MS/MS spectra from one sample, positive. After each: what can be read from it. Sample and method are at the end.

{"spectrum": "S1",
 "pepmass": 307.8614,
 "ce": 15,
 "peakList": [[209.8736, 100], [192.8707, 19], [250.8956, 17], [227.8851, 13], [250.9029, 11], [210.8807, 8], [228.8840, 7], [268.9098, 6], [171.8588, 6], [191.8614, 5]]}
Likely inorganic or metal-containing ion. A better scan would help confirm this. Confidence 0.78. Retention time: 14 s.

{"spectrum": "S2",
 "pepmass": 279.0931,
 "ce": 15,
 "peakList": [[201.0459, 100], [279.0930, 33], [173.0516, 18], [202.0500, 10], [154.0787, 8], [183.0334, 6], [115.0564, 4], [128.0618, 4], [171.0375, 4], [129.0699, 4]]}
Tentative composition C18H16OP+. A better scan would help confirm this. Retention time: 23 s.

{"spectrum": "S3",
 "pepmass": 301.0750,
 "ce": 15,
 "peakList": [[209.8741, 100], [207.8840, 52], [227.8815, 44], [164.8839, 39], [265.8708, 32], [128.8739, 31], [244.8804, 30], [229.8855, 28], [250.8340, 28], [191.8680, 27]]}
Tentative composition C18H15NaOP+. This ion alone may not settle the call. Some main peaks are unassigned, so the spectrum may be mixed. Retention time: 27 s.

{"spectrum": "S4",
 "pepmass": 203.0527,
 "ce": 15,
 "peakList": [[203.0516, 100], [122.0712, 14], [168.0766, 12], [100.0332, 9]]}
Tentative composition C6H12NaO6+. Possibly formed in the source. Retention time: 45 s.

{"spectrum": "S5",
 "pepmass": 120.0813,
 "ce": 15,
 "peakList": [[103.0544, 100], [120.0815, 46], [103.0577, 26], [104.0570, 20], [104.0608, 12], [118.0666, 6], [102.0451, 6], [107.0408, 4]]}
Mass differences fit NH3 to 103.0544. Fragments with one fitting formula: 103.0544 C8H7+. Retention time: 73 s.

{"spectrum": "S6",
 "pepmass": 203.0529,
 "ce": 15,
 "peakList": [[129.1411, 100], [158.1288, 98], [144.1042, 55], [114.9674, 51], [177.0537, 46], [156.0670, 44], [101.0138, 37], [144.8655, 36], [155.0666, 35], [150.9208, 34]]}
Unassigned. Retention time: 80 s.

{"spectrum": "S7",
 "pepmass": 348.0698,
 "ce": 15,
 "peakList": [[136.0624, 100, "C5H6N5+"], [119.0357, 9, "C5H3N4+"], [137.0467, 4, "C5H5N4O+"], [137.0661, 3]]}
[M+H]+ of C10H14N5O7P; probably adenosine 5'-monophosphate, Nc1ncnc2c1ncn2C1OC(COP(=O)(O)O)C(O)C1O or a near isomer. Confidence 0.84. Retention time: 81 s.
Ranked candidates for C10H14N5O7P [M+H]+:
adenosine 5'-monophosphate, Nc1ncnc2c1ncn2C1OC(COP(=O)(O)O)C(O)C1O (0.29)
3'-AMP, Nc1ncnc2c1ncn2C1OC(CO)C(OP(=O)(O)O)C1O (0.05)
2'-Adenylic acid, Nc1ncnc2c1ncn2C1OC(CO)C(O)C1OP(=O)(O)O (0.04)
none of these (0.62)

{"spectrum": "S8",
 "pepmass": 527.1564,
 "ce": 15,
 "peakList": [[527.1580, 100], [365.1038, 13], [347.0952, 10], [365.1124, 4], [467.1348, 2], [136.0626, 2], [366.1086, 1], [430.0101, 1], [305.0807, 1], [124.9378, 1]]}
The ion is C18H32NaO16+. A better scan would help confirm this. Retention time: 82 s.

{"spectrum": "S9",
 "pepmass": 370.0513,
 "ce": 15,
 "peakList": [[136.0613, 100], [210.0504, 29], [158.0433, 24], [120.9686, 13, "C2H2O4P+"], [242.1580, 12], [185.0548, 11], [234.9966, 11], [272.0743, 9], [120.0817, 9, "C8H10N+"], [250.0904, 8]]}
Tentative composition C10H14N5NaO7P+. Confidence 0.87. Retention time: 85 s.

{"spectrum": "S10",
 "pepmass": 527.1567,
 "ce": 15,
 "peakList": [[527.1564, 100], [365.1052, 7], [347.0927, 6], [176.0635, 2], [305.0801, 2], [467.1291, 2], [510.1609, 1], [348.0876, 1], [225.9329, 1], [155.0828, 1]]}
Mass differences fit C6H10O5 to 365.1052. Retention time: 99 s.

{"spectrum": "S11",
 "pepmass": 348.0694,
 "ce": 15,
 "peakList": [[136.0621, 100, "C5H6N5+"], [119.0352, 8], [137.0669, 7], [137.0471, 6], [137.0596, 3]]}
[M+H]+ of C10H14N5O7P; probably adenosine 5'-monophosphate, Nc1ncnc2c1ncn2C1OC(COP(=O)(O)O)C(O)C1O or a near isomer. Confidence 0.81. Retention time: 100 s.
Ranked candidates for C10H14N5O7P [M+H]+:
adenosine 5'-monophosphate, Nc1ncnc2c1ncn2C1OC(COP(=O)(O)O)C(O)C1O (0.27)
3'-AMP, Nc1ncnc2c1ncn2C1OC(CO)C(OP(=O)(O)O)C1O (0.05)
2'-Adenylic acid, Nc1ncnc2c1ncn2C1OC(CO)C(O)C1OP(=O)(O)O (0.04)
none of these (0.64)

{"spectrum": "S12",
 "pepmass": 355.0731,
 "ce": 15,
 "peakList": [[177.0325, 100, "C5H9N2O3S+"], [131.0444, 69], [130.0500, 45, "C5H8NO3+"], [235.0211, 41, "C7H11N2O3S2+"], [113.0357, 41, "C4H5N2O2+"], [131.9931, 31], [116.0172, 26, "C4H6NOS+"], [162.0212, 22], [100.0219, 11, "C4H6NS+"], [107.9948, 10, "C2H6NS2+"]]}
Tentatively Cys-Gly disulfide, NC(CSSCC(N)C(=O)NCC(=O)O)C(=O)NCC(=O)O or a related isomer (C10H18N4O6S2, [M+H]+). Confidence 0.52. Retention time: 106 s.
Ranked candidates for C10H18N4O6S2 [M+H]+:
Cys-Gly disulfide, NC(CSSCC(N)C(=O)NCC(=O)O)C(=O)NCC(=O)O (0.36)
none of these (0.64)

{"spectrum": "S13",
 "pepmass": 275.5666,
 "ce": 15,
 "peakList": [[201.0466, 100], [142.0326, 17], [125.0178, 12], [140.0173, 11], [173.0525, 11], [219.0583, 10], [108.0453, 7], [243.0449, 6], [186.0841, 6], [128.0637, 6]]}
Likely multiply charged ion. This ion alone may not settle the call. Confidence 0.90. Retention time: 111 s.

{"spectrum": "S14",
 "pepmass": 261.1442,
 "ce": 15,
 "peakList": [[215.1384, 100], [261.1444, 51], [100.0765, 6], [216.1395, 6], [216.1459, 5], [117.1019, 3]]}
Tentative composition C11H21N2O5+. This spectrum alone may not be enough to confirm it. Retention time: 124 s.

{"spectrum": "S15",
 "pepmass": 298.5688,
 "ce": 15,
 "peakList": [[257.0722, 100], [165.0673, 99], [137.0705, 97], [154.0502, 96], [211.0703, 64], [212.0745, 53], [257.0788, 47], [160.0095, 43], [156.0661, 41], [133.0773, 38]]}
Likely multiply charged ion. This ion alone may not settle the call. Confidence 0.90. Retention time: 128 s.

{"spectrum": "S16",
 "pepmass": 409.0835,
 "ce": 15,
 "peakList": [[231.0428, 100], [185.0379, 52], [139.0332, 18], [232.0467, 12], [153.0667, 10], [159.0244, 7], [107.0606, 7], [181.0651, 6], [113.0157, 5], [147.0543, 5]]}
Fragments with one fitting formula: 153.0667 C7H9N2O2+, 107.0606 C6H7N2+. Retention time: 132 s.

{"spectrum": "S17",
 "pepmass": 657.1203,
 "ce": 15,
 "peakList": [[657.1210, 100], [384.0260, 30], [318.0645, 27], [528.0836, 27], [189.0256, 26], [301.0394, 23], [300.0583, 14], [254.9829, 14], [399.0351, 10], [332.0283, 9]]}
No confident match or formula. Retention time: 144 s.

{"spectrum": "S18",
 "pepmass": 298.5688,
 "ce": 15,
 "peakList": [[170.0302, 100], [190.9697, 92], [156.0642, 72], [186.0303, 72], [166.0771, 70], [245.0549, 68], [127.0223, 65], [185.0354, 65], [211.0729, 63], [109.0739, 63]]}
Unassigned. Retention time: 144 s.

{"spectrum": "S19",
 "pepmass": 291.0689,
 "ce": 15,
 "peakList": [[159.0275, 100], [230.1348, 18], [160.0318, 17], [230.1401, 13], [122.0976, 11, "C8H12N+"], [258.1344, 9], [132.8978, 8], [184.1340, 8], [147.0474, 7], [140.1084, 6]]}
[M+Na]+ of C10H12N4O5, probably Inosine, O=c1nc[nH]c2c1ncn2C1OC(CO)C(O)C1O. A better scan would help confirm this. Confidence 0.87. Retention time: 145 s.
Ranked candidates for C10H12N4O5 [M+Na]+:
Inosine, O=c1nc[nH]c2c1ncn2C1OC(CO)C(O)C1O (0.87)
none of these (0.13)

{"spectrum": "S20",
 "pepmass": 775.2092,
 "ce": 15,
 "peakList": [[231.0432, 100], [177.0331, 88], [550.1263, 77], [355.0739, 59], [421.0828, 59], [775.2111, 53, "C26H43N6O17S2+ precursor"], [130.0497, 45, "C5H8NO3+"], [484.1172, 41], [238.0731, 37], [185.0394, 29]]}
Tentative composition C26H43N6O17S2+. Confidence 0.59. Retention time: 149 s.
Ranked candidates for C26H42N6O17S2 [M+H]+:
NC(CCC(=O)NC(CSSCC(NC(=O)CCC(NCC(=O)C(O)C(O)C(O)CO)C(=O)O)C(=O)NCC(=O)O)C(=O)NCC(=O)O)C(=O)O (in silico) (0.17)
none of these (0.83)

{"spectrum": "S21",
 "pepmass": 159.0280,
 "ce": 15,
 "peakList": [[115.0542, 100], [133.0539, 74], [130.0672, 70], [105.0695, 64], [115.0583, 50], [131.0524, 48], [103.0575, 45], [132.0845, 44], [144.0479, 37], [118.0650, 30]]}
Unassigned. Retention time: 153 s.

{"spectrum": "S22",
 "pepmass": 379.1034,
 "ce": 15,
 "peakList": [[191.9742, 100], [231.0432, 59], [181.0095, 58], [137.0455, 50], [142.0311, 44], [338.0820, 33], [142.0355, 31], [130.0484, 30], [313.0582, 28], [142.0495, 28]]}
Fragments with one fitting formula: 142.0495 C6H8NO3+. Retention time: 156 s.

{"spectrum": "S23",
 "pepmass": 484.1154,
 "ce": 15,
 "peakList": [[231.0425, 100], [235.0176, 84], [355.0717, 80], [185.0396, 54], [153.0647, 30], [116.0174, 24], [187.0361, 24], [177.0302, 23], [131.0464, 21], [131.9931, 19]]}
No annotation. Retention time: 157 s.

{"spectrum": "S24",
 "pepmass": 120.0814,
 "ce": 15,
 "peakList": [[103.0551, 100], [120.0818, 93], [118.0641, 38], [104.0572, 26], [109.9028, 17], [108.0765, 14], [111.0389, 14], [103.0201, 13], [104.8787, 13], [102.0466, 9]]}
Mass differences fit NH3 to 103.0551. Fragments with one fitting formula: 103.0551 C8H7+. Retention time: 180 s.

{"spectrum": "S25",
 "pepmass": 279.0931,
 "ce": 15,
 "peakList": [[201.0462, 100, "C12H10OP+"], [279.0920, 45, "C18H16OP+ precursor"], [171.0345, 15], [202.0477, 13], [173.0524, 12], [202.0527, 11], [120.0857, 5], [199.0307, 5, "C12H8OP+"], [108.0555, 5], [221.0179, 5]]}
[M+H]+ of C18H15OP; best candidate, uncertain: Triphenylphosphine oxide, O=P(c1ccccc1)(c1ccccc1)c1ccccc1. Likely class: Benzene and substituted derivatives. Confidence 0.70. Retention time: 182 s.
Ranked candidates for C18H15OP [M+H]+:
Triphenylphosphine oxide, O=P(c1ccccc1)(c1ccccc1)c1ccccc1 (0.70)
none of these (0.30)

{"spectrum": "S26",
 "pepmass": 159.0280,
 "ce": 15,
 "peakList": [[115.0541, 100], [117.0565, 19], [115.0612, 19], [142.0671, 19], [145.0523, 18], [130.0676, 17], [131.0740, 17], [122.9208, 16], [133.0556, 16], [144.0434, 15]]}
The ion is C6H7O5+. A better scan would help confirm this. Some main peaks are unassigned, so the spectrum may be mixed. Retention time: 186 s.

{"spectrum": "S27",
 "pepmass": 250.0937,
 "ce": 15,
 "peakList": [[136.0620, 100, "C5H6N5+"], [119.0352, 12, "C5H3N4+"], [137.0665, 8], [149.9075, 4]]}
Tentative composition C10H12N5O3+. This ion alone may not settle the call. Confidence 0.78. Retention time: 227 s.

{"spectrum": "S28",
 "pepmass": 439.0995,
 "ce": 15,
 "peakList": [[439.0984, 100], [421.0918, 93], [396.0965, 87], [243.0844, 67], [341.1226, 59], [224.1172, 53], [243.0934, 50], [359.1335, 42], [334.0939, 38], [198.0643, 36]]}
Tentative composition C17H20N4O8P+. Retention time: 229 s.

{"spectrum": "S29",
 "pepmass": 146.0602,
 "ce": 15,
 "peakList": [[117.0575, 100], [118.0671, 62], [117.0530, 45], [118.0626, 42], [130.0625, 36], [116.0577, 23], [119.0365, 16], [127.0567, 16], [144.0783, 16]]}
The ion is C9H8NO+. A better scan would help confirm this. Retention time: 253 s.

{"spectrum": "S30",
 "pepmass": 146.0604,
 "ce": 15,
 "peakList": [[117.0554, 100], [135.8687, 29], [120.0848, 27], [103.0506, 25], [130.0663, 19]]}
Tentative composition C9H8NO+. A better scan would help confirm this. Some main peaks are unassigned, so the spectrum may be mixed. Retention time: 268 s.

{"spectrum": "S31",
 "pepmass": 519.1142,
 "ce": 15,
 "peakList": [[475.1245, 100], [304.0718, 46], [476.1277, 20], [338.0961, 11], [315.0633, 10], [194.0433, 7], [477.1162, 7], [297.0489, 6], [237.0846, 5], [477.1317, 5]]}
Probably not a sample metabolite as such: iron adduct ion, FeC18H29N3O11+. Confidence 0.73. Retention time: 274 s.

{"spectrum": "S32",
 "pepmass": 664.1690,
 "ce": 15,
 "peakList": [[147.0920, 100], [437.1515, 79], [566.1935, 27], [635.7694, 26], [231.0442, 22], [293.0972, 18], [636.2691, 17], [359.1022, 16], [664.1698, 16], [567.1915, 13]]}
Fragments with one fitting formula: 147.0920 C9H11N2+. The spectrum may be mixed. Retention time: 285 s.

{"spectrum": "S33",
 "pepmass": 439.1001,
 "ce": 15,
 "peakList": [[439.0998, 100, "C17H20N4O8P+ precursor"], [396.0932, 51], [421.0901, 47, "C17H18N4O7P+"], [341.1245, 40, "C17H17N4O4+"], [359.1351, 37, "C17H19N4O5+"], [198.0657, 34], [172.0871, 34, "C10H10N3+"], [198.0997, 30, "C9H14N2O3+•"], [243.0856, 26], [184.0859, 26]]}
C17H20N4O8P+; most likely C17H19N4O8P as [M+H]+. No structure assigned. Confidence 0.93. Retention time: 286 s.

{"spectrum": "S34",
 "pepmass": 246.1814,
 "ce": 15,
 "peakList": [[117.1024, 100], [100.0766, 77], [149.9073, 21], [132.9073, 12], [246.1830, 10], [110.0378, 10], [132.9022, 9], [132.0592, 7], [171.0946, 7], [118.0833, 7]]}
Fragments with one fitting formula: 117.1024 C5H13N2O+, 100.0766 C5H10NO+. Retention time: 287 s.

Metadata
Instrument: Waters SYNAPT G2-S
